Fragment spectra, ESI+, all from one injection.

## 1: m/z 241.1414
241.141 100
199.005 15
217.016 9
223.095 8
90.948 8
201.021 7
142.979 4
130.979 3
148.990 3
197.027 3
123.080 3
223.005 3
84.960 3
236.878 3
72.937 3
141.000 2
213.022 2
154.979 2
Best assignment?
No annotation. Observed at 1.4 min.

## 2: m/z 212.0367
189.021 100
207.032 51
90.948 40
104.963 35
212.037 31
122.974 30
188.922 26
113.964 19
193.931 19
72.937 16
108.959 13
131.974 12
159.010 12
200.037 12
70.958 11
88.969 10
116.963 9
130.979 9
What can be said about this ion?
Probably not a sample metabolite as such: iron adduct ion, FeC8H14NO2+. Observed at 1.4 min.

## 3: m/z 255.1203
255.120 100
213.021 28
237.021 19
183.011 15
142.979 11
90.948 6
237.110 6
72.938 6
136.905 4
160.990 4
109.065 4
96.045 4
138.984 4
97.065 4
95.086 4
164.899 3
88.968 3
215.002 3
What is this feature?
Neutral losses: H2O to 237.110. Fragments with one fitting formula: 97.065 C6H9O+, 96.045 C5H6NO+, 95.086 C7H11+. Observed at 1.4 min.

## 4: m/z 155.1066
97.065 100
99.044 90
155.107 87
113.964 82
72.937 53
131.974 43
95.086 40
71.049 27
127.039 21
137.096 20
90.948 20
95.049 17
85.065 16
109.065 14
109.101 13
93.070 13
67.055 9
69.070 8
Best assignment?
Likely formula C9H14O2 ([M+H]+, ion C9H15O2+). Observed at 1.4 min.
Assigned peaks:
67.055 = C5H7+ (C4H8O2 lost)
69.070 = C5H9+ (C4H6O2 lost)
71.049 = C4H7O+ (C5H8O lost)
85.065 = C5H9O+ (C4H6O lost)
93.070 = C7H9+ (C2H6O2 lost)
95.049 = C6H7O+ (C3H8O lost)
95.086 = C7H11+ (C2H4O2 lost)
97.065 = C6H9O+ (C3H6O lost)
99.044 = C5H7O2+ (C4H8 lost)
109.065 = C7H9O+ (C2H6O lost)
109.101 = C8H13+ (CH2O2 lost)
137.096 = C9H13O+ (H2O lost)
155.107 = C9H15O2+ precursor

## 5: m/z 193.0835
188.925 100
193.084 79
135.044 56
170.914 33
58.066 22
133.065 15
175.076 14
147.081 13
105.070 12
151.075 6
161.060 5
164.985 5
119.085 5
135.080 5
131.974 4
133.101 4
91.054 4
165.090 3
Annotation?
Best ion formula, uncertain: C9H14NaO3+. Another ion of the same compound would help confirm this. Observed at 1.5 min.

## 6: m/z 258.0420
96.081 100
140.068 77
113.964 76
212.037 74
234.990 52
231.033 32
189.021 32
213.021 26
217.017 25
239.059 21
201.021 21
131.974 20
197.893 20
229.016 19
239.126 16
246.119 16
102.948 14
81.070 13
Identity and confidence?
Neutral losses: HCN to 231.033, CH3NO to 213.021, CH2O2 to 212.037. Fragments with one fitting formula: 96.081 C6H10N+, 81.070 C6H9+. Observed at 1.3 min.

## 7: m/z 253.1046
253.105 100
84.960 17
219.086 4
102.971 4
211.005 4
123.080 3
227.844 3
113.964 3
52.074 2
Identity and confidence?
Best ion formula, uncertain: C11H18NaO5+. Another ion of the same compound would help confirm this. Observed at 1.5 min.

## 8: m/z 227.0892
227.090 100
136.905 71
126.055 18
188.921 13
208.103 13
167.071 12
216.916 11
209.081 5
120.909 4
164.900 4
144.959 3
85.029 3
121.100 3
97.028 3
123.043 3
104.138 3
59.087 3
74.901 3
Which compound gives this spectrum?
Best ion formula, uncertain: C9H16NaO5+. Another ion of the same compound would help confirm this. Observed at 1.4 min.

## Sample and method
MS platform: Q Exactive
This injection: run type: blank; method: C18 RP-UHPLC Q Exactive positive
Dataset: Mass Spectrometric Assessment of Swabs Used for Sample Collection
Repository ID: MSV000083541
